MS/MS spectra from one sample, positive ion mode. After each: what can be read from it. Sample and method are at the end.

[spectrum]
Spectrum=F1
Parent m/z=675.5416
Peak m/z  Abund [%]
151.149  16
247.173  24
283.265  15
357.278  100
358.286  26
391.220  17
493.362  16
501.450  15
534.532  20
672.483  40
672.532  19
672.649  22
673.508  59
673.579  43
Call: No formula scored well. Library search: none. tR 12.6 min.

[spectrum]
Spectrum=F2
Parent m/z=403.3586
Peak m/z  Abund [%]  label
93.054  2
123.043  59  C7H7O2+
124.048  5
166.986  3
178.983  3
193.012  2
228.066  2
235.165  3
267.259  3
303.178  3
386.326  2
401.287  3
401.332  10
403.358  100  precursor
Call: Tentative composition C27H47O2+. tR 12.2 min.
Candidates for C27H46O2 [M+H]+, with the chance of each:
icosyl benzoate, CCCCCCCCCCCCCCCCCCCCOC(=O)c1ccccc1: 0.19
2-octyldodecyl benzoate, CCCCCCCCCCC(CCCCCCCC)COC(=O)c1ccccc1: 0.03
none of these: 0.78

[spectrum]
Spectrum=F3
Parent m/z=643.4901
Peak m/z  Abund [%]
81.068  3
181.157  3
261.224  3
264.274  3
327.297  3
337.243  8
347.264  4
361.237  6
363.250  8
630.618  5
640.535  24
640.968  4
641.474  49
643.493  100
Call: Tentative composition C38H68NaO6+. This scan alone may not settle the call. tR 12.5 min.

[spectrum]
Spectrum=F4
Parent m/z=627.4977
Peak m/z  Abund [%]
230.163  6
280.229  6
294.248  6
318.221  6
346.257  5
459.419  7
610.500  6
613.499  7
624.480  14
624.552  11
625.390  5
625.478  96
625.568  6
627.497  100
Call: Tentative composition C38H68NaO5+. This ion alone may not settle the call. tR 12.6 min.

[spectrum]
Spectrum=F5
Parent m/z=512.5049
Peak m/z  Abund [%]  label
81.070  3  C6H9+
142.936  8
230.156  7
254.285  4
256.265  7
270.278  4  C17H36NO+
282.280  24  C18H36NO+
283.279  4
300.255  4
300.290  25  C18H38NO2+
301.296  12
494.479  6
497.365  4
512.502  100  precursor
Call: Tentative composition C32H66NO3+. tR 12.4 min.

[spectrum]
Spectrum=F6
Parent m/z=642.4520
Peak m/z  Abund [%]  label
321.241  36  C20H33O3+
322.244  5
325.275  8
347.257  100  C22H35O3+
348.260  19
639.535  6
Call: Tentative composition C33H66NNaO7P+. This ion alone may not settle the call. tR 12.1 min.

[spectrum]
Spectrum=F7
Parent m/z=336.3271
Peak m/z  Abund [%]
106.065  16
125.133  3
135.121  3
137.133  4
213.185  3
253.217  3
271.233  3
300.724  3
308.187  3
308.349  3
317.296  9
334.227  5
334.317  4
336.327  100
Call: Tentative composition C22H42NO+. This scan alone may not settle the call. tR 12.0 min.

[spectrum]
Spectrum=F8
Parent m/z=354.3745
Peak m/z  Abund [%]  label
142.997  1
149.129  1
158.157  1
187.030  1
202.041  1
219.160  1
228.234  1
229.989  1
284.294  10  C18H38NO+ (loss of C5H10)
285.285  1
285.309  1
303.708  1
335.329  1
354.374  100  precursor
Call: C23H48NO+; most likely C23H47NO as [M+H]+. No structure assigned. tR 12.1 min.
Candidates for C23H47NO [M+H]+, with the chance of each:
N-(3-methylbutyl)octadecanamide, CCCCCCCCCCCCCCCCCC(=O)NCCC(C)C: 0.15
amylamine-C18:0, CCCCCCCCCCCCCCCCCC(=O)NCCCCC: 0.08
N-nonyltetradecanamide, CCCCCCCCCCCCCC(=O)NCCCCCCCCC: 0.06
none of these: 0.71

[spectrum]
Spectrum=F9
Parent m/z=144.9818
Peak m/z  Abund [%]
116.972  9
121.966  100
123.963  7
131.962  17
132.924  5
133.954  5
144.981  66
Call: Likely inorganic or metal-containing ion. tR 12.0 min.

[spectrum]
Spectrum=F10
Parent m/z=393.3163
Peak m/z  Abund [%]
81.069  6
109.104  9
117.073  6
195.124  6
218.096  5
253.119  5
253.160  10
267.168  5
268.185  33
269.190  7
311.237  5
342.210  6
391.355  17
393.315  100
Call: Tentative composition C28H41O+. This scan alone may not settle the call. tR 12.5 min.

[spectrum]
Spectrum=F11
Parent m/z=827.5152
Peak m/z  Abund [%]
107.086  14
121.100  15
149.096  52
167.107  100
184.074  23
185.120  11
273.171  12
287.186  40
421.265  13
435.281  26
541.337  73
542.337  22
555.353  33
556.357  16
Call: Small ions: 167.107 C10H15O2+, 149.096 C10H13O+, 121.100 C9H13+, 107.086 C8H11+. No formula scored well. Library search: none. tR 12.0 min.

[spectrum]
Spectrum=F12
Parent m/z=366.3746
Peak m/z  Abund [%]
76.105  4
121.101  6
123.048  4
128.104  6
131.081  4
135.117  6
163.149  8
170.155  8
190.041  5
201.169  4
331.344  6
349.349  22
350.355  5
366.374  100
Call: Tentative composition C24H48NO+. This scan alone may not settle the call. tR 12.4 min.

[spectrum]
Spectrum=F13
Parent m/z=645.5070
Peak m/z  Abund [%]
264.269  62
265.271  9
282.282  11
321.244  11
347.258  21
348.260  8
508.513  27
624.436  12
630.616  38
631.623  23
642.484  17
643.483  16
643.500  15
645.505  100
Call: Tentative composition C38H70NaO6+. This scan alone may not settle the call. Much of the strong signal is not assigned to this ion. tR 12.0 min.

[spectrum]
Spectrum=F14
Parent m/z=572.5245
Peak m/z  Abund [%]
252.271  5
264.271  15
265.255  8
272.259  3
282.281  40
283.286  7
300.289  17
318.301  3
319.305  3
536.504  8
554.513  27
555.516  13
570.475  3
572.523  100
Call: Ion formula C34H70NO5+; adduct and structure open. This scan alone may not settle the call. tR 12.9 min.

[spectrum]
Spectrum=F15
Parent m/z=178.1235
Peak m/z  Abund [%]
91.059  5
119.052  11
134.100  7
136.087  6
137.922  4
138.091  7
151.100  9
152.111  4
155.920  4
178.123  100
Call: Tentative composition C11H16NO+. tR 12.0 min.

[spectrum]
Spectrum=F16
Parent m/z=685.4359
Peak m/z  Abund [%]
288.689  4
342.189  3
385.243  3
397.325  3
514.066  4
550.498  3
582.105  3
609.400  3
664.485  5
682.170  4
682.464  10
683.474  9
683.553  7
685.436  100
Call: Tentative composition C42H63NaO4P+. This ion alone may not settle the call. tR 12.3 min.

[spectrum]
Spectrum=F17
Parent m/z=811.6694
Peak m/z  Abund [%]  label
86.096  7  C5H12N+
146.980  7
184.074  100  C12H10NO+
645.504  4
751.520  8
811.669  41  precursor
Call: C47H92N2O6P+; most likely C47H91N2O6P as [M+H]+. No structure assigned. Class: Sphingolipids. This scan alone may not settle the call. tR 12.3 min.

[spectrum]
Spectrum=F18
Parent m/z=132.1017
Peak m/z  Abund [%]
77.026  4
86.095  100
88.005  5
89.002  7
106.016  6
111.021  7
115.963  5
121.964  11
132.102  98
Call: Tentative composition C6H14NO2+. This scan alone may not settle the call. tR 12.7 min.

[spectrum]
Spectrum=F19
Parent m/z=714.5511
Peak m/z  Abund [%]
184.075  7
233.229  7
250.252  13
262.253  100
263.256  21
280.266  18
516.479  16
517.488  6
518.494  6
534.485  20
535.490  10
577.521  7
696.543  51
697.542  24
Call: Tentatively the lipid HexCer 34:2;O3 (C40H75NO9, [M+H]+). tR 11.9 min.

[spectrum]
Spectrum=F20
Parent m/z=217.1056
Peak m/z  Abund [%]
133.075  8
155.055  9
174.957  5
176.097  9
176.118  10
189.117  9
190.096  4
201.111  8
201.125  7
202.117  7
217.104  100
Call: Likely inorganic or metal-containing ion. This scan alone may not settle the call. tR 12.8 min.

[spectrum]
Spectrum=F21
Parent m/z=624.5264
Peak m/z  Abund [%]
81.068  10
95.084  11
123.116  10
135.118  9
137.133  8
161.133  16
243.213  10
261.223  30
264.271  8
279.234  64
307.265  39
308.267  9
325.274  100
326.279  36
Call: Small ions: 161.133 C12H17+, 123.116 C9H15+. No formula scored well. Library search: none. tR 12.1 min.

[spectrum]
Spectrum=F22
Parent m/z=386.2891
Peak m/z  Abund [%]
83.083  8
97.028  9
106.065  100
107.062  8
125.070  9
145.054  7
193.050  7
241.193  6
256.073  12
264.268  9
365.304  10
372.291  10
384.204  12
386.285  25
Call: Small ions: 106.065 C7H8N+, 97.028 C5H5O2+. No formula scored well. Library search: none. tR 12.3 min.

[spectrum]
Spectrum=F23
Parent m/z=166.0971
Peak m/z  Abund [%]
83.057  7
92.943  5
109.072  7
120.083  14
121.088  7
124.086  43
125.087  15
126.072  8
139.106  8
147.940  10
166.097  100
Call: Neutral losses: C2H2O to 124.086. Small ions: 124.086 C6H10N3+. No formula scored well. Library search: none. tR 12.6 min.

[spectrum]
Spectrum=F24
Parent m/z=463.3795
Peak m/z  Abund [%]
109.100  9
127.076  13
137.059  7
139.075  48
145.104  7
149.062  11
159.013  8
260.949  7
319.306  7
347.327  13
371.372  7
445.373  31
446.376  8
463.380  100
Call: Small ions: 127.076 C7H11O2+. No formula scored well. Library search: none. tR 11.9 min.

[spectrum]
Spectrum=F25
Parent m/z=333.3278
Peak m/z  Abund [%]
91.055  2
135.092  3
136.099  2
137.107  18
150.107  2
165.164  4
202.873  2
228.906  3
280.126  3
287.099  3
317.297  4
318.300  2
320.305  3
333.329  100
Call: Small ions: 165.164 C12H21+, 137.107 C8H13N2+, 135.092 C8H11N2+, 91.055 C7H7+. Ranked ion formulas (unconfirmed): C22H41N2+ (score 0.41, explains 45%). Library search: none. tR 12.7 min.

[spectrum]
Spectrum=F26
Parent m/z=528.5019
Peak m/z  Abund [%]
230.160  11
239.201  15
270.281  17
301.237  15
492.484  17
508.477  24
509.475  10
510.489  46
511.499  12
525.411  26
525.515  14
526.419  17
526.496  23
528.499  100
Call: Tentative composition C32H66NO4+. This scan alone may not settle the call. tR 12.5 min.

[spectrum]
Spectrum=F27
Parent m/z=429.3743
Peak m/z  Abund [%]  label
135.082  1
149.096  4  C10H13O+
163.112  6  C11H15O+
165.092  26  C10H13O2+
166.093  2
177.091  4  C11H13O2+
177.126  2
179.106  1  C11H15O2+
191.107  4  C12H15O2+
205.124  5
219.142  3
247.168  2  C16H23O2+ (loss of C13H26)
427.368  2
429.374  100
Call: C29H49O2+; most likely C29H48O2 as [M+H]+. No structure assigned. Class: Prenol lipids. tR 12.8 min.
Candidates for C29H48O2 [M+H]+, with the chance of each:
C=C(C)CCCC(C)CCCC(C)CCCC1(C)CCc2c(C)c(O)c(C)c(C)c2O1: 0.30
C=C(C)C(CCC(C)CCCC(C)C)CCC1(C)CCc2c(C)c(O)c(C)c(C)c2O1: 0.03
none of these: 0.67

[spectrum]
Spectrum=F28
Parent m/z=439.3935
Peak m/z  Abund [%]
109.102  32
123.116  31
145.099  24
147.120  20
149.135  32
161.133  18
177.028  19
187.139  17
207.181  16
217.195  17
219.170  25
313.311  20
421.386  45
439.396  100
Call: Small ions: 161.133 C12H17+, 123.116 C9H15+. No formula scored well. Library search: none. tR 12.3 min.

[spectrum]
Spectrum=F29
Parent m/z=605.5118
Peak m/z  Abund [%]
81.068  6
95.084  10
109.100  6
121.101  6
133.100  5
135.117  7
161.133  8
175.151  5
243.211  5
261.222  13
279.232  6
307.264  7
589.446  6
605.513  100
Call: Small ions: 135.117 C10H15+, 133.100 C10H13+, 121.101 C9H13+. No formula scored well. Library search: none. tR 12.3 min.

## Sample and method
Organism or sample type: Mus musculus
Instrument: maXis
Treatment: normal chow diet
Genotype: Iga knockout
Strain: C57Bl/6
Method: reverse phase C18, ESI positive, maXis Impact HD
Time: 6 months
Extract: ethanol-water (9:1)
Material: feces
Antibiotics: none
Health: no IgA
Data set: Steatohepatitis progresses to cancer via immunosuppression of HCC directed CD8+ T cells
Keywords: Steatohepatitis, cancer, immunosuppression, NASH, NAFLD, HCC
